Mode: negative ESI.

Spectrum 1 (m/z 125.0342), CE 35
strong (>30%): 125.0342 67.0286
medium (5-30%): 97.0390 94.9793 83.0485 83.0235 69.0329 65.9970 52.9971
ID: Mass differences fit CO to 97.0390, C2H2O to 83.0235. Eluted at 17.9 min.

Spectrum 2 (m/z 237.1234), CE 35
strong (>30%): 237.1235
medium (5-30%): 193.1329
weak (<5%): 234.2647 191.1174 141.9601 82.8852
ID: Ion formula C12H17N2O3-; adduct and structure open. This scan alone may not settle the call. Eluted at 17.8 min.

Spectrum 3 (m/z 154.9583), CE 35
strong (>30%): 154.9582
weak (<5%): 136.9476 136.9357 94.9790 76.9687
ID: Reads as inorganic or metal-containing ion. This scan alone may not settle the call. The spectrum may be mixed. Eluted at 17.9 min.

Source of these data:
Organism: Mus musculus
Mass spectrometer: Thermo Q Exactive Orbitrap
Study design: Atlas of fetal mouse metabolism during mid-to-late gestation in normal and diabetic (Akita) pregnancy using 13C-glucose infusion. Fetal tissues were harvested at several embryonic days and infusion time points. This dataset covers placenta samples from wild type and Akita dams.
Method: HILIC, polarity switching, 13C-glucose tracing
Material: placenta
Genotype: Akita (diabetic dam)
Sample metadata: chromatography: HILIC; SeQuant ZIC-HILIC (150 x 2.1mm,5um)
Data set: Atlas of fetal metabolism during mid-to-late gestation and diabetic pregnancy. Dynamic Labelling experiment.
